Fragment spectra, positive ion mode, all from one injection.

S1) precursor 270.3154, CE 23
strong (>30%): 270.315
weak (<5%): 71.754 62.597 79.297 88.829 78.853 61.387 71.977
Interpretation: The ion is C18H40N+. A better scan would help confirm this. Retention time: 2.5 min.

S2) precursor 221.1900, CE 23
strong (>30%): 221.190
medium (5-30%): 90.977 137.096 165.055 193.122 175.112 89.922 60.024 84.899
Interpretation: The ion is C15H25O+. A better scan would help confirm this. The spectrum may be mixed. Retention time: 2.6 min.

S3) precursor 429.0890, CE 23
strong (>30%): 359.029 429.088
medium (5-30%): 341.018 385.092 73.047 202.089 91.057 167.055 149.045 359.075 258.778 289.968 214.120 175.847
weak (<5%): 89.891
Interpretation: Reads as siloxane background ion. The spectrum may be mixed. Retention time: 2.6 min.

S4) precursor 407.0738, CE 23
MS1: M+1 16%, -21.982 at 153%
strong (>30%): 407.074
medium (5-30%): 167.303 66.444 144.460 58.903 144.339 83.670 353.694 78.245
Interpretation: Best ion formula, uncertain: C20H16NaO8+. Another ion of the same compound would help confirm this. Retention time: 2.7 min.

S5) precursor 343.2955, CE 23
strong (>30%): 240.232 [C15H30NO+]
medium (5-30%): 115.031
Interpretation: The ion is C19H39N2O3+. Likely class: Carboxylic acids and derivatives. A better scan would help confirm this. The spectrum may be mixed. Retention time: 2.7 min.

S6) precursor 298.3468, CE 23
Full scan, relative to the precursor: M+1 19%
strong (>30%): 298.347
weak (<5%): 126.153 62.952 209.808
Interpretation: Best ion formula, uncertain: C20H44N+. Retention time: 2.7 min.

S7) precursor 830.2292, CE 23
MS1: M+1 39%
strong (>30%): 813.201 [C42H37O17+ (loss of NH3)]
medium (5-30%): 193.049 [C10H9O4+] 212.399 333.506 94.567 223.451 333.225
Interpretation: Best ion formula, uncertain: C42H40NO17+. Another ion of the same compound would help confirm this. Retention time: 2.8 min.

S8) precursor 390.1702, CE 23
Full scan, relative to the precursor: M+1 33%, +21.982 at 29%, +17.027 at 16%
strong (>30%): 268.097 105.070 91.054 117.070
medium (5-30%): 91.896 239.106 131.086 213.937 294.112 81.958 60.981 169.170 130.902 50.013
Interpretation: Candidate ion formulas, none certain: C24H24NO4+ 0.80. If C24H24NO4+: fragment formulas: 294.112 C18H16NO3+, 268.097 C16H14NO3+, 239.106 C16H15O2+, 131.086 C10H11+, 117.070 C9H9+, 105.070 C8H9+, 91.054 C7H7+. Retention time: 2.9 min.

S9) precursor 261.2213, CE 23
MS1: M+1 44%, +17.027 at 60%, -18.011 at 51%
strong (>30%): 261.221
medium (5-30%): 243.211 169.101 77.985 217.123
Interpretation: Best ion formula, uncertain: C18H29O+. Retention time: 2.9 min.

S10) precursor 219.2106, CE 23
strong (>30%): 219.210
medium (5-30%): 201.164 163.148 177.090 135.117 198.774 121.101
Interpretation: Best ion formula, uncertain: C16H27+. The spectrum may be mixed. Retention time: 3.0 min.

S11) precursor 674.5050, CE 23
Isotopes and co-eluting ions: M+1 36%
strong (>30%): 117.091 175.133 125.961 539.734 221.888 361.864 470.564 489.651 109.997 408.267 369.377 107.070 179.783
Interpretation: The ion is C33H72NO12+. A better scan would help confirm this. Some main peaks are unassigned, so the spectrum may be mixed. Retention time: 3.0 min.

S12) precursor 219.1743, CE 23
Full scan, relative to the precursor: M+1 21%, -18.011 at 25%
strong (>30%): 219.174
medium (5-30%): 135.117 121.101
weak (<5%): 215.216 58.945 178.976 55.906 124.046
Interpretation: Best ion formula, uncertain: C15H23O+. Retention time: 3.0 min.

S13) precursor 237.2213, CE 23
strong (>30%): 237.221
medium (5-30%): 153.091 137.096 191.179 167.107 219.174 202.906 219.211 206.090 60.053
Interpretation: The ion is C16H29O+. A better scan would help confirm this. The spectrum may be mixed. Retention time: 3.1 min.

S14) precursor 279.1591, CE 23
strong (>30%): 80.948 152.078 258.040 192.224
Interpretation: Best ion formula, uncertain: C16H23O4+. The spectrum may be mixed. Retention time: 3.1 min.

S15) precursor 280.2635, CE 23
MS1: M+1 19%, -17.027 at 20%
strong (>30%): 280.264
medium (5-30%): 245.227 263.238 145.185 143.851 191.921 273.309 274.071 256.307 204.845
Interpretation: The ion is C18H34NO+. Retention time: 3.1 min.

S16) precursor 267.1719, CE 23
strong (>30%): 107.049 [C7H7O+] 83.049 [C5H7O+] 101.060
medium (5-30%): 71.049 [C4H7O+] 159.080 161.081 149.060
Interpretation: Best ion formula, uncertain: C12H28O4P+. A better scan would help confirm this. The spectrum may be mixed. Retention time: 3.1 min.
Ranked candidates for C12H27O4P [M+H]+: 0.17 Dodecyl dihydrogen phosphate, CCCCCCCCCCCCOP(=O)(O)O; 0.83 none of these

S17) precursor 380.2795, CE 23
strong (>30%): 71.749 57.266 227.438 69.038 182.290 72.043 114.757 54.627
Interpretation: Best ion formula, uncertain: C22H38NO4+. A better scan would help confirm this. Some main peaks are unassigned, so the spectrum may be mixed. Retention time: 3.1 min.

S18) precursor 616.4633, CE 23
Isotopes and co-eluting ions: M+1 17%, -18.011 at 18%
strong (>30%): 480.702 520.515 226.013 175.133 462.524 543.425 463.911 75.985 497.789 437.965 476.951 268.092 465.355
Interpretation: The ion is C30H66NO11+. A better scan would help confirm this. Retention time: 3.2 min.

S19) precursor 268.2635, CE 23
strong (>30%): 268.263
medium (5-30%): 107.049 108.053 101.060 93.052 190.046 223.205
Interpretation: Best ion formula, uncertain: C17H34NO+. The spectrum may be mixed. Retention time: 3.2 min.

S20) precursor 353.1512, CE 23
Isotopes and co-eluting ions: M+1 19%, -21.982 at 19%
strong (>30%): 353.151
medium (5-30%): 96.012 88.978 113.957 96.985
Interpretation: The ion is C20H26KO3+. Another ion of the same compound would help confirm this. Retention time: 3.2 min.

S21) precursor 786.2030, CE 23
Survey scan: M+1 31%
strong (>30%): 769.175 [C40H33O16+ (loss of NH3)]
medium (5-30%): 193.050 [C10H9O4+] 446.470 325.165 139.823 310.890 543.056 [C28H15O12+] 613.558
Interpretation: [M+NH4]+ of C40H32O16; best candidate, uncertain: O=C1OCCOC(=O)c2ccc(cc2)C(=O)OCCOC(=O)c2ccc(cc2)C(=O)OCCOC(=O)c2ccc(cc2)C(=O)OCCOC(=O)c2ccc1cc2. A better scan would help confirm this. Retention time: 3.2 min.
Ranked candidates for C40H32O16 [M+NH4]+: 0.67 O=C1OCCOC(=O)c2ccc(cc2)C(=O)OCCOC(=O)c2ccc(cc2)C(=O)OCCOC(=O)c2ccc(cc2)C(=O)OCCOC(=O)c2ccc1cc2; 0.33 none of these

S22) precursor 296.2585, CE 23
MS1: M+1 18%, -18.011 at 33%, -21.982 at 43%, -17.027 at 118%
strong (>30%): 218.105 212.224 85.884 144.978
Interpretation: Best ion formula, uncertain: C18H34NO2+. Some main peaks are unassigned, so the spectrum may be mixed. Retention time: 3.3 min.

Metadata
Source: Homo sapiens
Mass spectrometer: Thermo Orbitrap Exploris 240
Treatment: mock infection
Material: cultured fibroblast cells
Strain: HFF-hTERT fibroblasts
Time: 24 hours post infection
Sample: infection status: Uninfected; sample source: Primary human fibroblast cells (HFF)
Data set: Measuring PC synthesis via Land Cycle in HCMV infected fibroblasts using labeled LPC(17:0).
